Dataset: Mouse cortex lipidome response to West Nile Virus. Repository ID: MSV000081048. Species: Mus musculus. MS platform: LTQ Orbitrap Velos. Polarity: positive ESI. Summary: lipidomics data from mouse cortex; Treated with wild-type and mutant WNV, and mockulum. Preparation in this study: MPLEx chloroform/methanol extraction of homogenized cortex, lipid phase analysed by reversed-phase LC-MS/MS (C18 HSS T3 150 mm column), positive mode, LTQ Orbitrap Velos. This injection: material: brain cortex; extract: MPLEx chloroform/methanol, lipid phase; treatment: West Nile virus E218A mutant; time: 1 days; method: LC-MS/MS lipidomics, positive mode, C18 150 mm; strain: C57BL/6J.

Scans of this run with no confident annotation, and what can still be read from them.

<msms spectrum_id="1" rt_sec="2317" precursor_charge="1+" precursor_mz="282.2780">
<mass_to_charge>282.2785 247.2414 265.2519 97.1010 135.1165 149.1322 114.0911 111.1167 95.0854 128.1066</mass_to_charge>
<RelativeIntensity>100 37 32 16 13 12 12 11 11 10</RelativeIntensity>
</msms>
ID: Neutral losses: NH3 to 265.2519, H2O + NH3 to 247.2414. Main product ions: 265.2519 C18H33O+, 247.2414 C18H31+, 97.1010 C7H13+. A weak lead: FA 18:1 amide, C18H35NO, [M+H]+.

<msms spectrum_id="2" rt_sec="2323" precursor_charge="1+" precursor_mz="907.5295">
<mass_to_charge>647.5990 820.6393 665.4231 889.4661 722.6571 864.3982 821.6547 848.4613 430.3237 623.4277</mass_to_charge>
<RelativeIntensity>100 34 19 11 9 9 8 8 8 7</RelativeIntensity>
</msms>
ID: Tentative composition C49H80O13P+. A better scan would help confirm this. Some main peaks are unassigned, so the spectrum may be mixed.

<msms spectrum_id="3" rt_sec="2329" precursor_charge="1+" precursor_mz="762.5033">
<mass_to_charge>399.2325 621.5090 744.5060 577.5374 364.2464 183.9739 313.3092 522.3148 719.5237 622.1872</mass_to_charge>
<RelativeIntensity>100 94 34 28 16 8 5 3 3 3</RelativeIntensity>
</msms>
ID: Composition C43H73NO8P+; not identified further. A better scan would help confirm this.

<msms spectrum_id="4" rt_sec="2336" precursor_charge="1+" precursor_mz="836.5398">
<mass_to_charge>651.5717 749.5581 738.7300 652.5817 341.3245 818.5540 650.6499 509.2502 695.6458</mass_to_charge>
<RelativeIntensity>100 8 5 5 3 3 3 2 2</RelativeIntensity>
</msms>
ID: Tentative composition C46H79NO10P+.

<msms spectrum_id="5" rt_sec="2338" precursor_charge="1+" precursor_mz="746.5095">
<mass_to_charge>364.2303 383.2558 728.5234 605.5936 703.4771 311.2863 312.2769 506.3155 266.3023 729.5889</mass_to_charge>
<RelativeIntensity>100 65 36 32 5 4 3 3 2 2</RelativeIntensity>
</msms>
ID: A weak lead: PE 38:6, C43H74NO8P, [M+H-H2O]+. A better scan would help confirm this.

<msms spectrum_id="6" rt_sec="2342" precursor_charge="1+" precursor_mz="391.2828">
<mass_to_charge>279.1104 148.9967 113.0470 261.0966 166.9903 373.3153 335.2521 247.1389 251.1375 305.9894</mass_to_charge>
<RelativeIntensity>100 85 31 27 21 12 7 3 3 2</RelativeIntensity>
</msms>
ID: Tentative composition C24H39O4+. A better scan would help confirm this. Some main peaks are unassigned, so the spectrum may be mixed.

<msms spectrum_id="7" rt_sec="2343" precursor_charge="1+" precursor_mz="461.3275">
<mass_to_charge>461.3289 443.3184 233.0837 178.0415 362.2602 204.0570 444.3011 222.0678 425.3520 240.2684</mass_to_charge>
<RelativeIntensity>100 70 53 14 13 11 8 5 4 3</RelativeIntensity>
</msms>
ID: Neutral losses: NH3 to 444.3011, H2O to 443.3184. Candidate ion formulas, none certain: C28H46ClN2O+ 0.52; C27H46N2O2P+ 0.28. The first would be C28H45ClN2O as [M+H]+. Under C28H46ClN2O+: fragment formulas: 443.3184 C28H44ClN2+, 362.2602 C23H37ClN+, 233.0837 C13H14ClN2+, 178.0415 C10H9ClN+. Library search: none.

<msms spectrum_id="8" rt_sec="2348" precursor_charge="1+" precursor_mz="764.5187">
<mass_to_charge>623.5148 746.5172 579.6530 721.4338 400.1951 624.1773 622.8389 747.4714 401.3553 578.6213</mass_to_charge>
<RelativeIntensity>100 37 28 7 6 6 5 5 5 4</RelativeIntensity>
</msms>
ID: Composition C43H75NO8P+; not identified further. Likely class: Glycerophospholipids. A better scan would help confirm this.

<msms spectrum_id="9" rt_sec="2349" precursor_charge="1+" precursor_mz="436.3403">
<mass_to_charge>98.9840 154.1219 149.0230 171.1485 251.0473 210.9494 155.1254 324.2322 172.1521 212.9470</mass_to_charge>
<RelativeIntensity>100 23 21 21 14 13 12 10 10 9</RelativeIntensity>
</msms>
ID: Tentative composition C26H46NO4+. A better scan would help confirm this. Some main peaks are unassigned, so the spectrum may be mixed.

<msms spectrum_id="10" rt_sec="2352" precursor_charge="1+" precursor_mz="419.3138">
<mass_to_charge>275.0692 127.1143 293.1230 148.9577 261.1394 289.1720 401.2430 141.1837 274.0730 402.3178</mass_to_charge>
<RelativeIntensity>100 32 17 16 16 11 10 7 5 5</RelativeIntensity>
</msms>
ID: Composition C26H43O4+; not identified further. A better scan would help confirm this. Some main peaks are unassigned, so the spectrum may be mixed.

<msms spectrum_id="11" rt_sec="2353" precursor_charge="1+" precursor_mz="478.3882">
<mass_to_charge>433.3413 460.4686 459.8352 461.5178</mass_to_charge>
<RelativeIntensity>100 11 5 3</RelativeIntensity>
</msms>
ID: Tentative composition C29H52NO4+. A better scan would help confirm this. Some main peaks are unassigned, so the spectrum may be mixed.

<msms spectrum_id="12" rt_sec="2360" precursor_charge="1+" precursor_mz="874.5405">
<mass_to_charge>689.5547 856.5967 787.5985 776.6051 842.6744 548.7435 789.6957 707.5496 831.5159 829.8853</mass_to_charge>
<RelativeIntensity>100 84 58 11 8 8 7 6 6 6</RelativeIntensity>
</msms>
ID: Composition C45H81NO13P+; not identified further. Another ion of the same compound would help confirm this. Some main peaks are unassigned, so the spectrum may be mixed.

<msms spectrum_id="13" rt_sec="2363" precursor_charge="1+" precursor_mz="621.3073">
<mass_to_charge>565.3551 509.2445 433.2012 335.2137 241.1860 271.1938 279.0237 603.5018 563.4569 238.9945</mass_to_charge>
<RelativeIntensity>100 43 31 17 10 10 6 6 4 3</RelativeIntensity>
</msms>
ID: Composition C33H51O7P2+; not identified further. A better scan would help confirm this.

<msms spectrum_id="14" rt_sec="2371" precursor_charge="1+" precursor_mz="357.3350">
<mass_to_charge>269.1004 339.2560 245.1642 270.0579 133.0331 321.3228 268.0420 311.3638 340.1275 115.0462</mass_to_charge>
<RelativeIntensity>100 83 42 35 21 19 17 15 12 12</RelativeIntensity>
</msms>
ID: Tentative composition C22H45O3+. Another ion of the same compound would help confirm this. Some main peaks are unassigned, so the spectrum may be mixed.

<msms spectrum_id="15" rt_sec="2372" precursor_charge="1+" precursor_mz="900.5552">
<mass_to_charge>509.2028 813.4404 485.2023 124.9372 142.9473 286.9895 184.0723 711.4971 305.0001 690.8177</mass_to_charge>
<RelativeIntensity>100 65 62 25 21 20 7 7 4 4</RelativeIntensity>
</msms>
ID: Composition C47H83NO13P+; not identified further. Another ion of the same compound would help confirm this.

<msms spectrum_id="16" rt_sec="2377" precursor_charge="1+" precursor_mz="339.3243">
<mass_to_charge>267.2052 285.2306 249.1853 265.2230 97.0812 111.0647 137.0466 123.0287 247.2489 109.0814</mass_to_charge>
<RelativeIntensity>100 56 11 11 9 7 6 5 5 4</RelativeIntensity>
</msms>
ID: Composition C22H43O2+; not identified further. A better scan would help confirm this. Some main peaks are unassigned, so the spectrum may be mixed.

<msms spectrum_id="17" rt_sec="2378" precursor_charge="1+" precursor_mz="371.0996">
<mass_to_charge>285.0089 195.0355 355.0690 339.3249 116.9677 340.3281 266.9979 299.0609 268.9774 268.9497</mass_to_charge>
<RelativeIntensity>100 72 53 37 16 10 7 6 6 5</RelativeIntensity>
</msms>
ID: Reads as siloxane background ion. A better scan would help confirm this.

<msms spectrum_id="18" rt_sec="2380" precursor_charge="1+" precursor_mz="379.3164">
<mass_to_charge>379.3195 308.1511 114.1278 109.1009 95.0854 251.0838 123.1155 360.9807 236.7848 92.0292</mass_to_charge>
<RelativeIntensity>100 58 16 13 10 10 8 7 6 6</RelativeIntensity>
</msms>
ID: By mass alone: 114.1278 C7H16N+, 109.1009 C8H13+, 95.0854 C7H11+. No formula scored well. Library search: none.

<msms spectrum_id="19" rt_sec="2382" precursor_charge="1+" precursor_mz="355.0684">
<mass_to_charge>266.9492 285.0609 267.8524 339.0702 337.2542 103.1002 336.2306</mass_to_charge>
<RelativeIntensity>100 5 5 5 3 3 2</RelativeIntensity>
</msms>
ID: Reads as siloxane background ion. A better scan would help confirm this.

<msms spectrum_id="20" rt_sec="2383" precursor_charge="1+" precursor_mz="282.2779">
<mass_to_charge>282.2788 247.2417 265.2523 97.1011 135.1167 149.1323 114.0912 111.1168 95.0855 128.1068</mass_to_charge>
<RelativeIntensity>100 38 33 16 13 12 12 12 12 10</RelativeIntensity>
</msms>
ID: Neutral losses: NH3 to 265.2523, H2O + NH3 to 247.2417. Assigned ions: 265.2523 C18H33O+, 247.2417 C18H31+, 97.1011 C7H13+. A weak lead: FA 18:1 amide, C18H35NO, [M+H]+.

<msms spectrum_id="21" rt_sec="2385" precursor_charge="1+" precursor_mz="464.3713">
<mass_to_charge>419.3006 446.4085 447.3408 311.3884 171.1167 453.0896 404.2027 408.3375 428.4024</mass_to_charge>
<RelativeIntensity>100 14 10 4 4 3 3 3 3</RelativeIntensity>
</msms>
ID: Tentative composition C28H50NO4+.

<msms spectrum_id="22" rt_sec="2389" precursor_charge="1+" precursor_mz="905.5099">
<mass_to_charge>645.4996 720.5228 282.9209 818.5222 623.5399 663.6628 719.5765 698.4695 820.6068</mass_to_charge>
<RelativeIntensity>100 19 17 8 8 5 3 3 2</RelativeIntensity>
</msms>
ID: Likely formula C47H79O13P ([M+Na]+, ion C47H79NaO13P+). Likely class: Glycerophospholipids. A better scan would help confirm this.

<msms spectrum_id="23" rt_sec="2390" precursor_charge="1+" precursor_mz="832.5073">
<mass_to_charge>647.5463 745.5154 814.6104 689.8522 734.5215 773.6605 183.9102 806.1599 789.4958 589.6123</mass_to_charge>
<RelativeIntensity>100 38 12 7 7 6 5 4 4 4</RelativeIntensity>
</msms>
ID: Composition C46H75NO10P+; not identified further. A better scan would help confirm this.

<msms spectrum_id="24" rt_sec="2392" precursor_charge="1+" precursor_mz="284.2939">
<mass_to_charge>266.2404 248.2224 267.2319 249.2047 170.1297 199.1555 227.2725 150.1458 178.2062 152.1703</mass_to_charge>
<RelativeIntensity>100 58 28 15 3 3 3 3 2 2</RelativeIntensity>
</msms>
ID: Tentative composition C18H38NO+. A better scan would help confirm this. Some main peaks are unassigned, so the spectrum may be mixed.

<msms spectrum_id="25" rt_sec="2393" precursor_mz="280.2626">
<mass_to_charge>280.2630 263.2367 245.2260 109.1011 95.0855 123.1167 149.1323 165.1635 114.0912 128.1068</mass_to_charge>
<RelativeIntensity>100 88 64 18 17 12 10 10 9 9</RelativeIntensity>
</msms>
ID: Neutral losses: NH3 to 263.2367, H2O + NH3 to 245.2260. Fragment formulas: 263.2367 C18H31O+, 245.2260 C18H29+. Likely the lipid FA 18:2 amide (C18H33NO, [M+H]+).

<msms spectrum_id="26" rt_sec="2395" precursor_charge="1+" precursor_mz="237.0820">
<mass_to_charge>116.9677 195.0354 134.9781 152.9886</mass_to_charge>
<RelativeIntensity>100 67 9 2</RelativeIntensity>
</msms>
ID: Reads as calcium adduct ion (CaC8H21O3S+).

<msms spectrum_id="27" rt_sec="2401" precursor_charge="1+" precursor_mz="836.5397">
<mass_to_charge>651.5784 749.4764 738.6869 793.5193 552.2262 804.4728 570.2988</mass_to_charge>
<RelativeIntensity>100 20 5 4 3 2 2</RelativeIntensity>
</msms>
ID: Tentative composition C46H79NO10P+. A better scan would help confirm this.

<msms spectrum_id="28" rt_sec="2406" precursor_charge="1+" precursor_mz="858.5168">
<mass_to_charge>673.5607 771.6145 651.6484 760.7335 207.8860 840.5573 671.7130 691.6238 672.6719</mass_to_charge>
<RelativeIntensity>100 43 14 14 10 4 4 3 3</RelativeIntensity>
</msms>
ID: Composition C46H78NNaO10P+; not identified further. A better scan would help confirm this.

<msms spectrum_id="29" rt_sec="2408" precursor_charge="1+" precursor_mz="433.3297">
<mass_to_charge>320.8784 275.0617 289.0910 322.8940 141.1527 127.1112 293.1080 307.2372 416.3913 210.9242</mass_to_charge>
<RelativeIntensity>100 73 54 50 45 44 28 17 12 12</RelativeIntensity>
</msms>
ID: Tentative composition C27H45O4+. Some main peaks are unassigned, so the spectrum may be mixed.

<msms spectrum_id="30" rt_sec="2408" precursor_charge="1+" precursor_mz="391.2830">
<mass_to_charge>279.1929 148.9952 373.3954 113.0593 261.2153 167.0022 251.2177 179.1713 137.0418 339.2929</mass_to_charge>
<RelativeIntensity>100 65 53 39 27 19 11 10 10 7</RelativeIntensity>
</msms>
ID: Composition C24H39O4+; not identified further. A better scan would help confirm this.

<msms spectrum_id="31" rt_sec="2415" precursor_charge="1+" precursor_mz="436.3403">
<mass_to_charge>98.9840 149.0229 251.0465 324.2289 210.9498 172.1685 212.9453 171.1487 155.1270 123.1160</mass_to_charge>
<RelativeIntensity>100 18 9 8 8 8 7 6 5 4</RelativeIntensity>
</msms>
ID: Tentative composition C26H46NO4+. Another ion of the same compound would help confirm this. Some main peaks are unassigned, so the spectrum may be mixed.

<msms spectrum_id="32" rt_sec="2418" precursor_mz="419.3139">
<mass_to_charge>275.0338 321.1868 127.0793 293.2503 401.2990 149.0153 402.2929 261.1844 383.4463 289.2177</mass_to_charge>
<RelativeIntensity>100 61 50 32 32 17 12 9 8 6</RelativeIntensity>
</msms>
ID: Tentative composition C26H43O4+.

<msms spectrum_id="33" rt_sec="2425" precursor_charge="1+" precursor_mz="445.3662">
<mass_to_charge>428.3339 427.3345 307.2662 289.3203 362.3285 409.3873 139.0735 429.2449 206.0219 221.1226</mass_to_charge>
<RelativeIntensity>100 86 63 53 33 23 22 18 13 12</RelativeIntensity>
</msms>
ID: Tentative composition C29H49O3+. A better scan would help confirm this.

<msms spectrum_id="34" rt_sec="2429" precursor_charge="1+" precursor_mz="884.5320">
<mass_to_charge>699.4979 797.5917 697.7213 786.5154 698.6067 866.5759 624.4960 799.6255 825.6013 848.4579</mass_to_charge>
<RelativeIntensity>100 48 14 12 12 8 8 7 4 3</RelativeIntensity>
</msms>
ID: Tentative composition C46H78NO15+. A better scan would help confirm this.
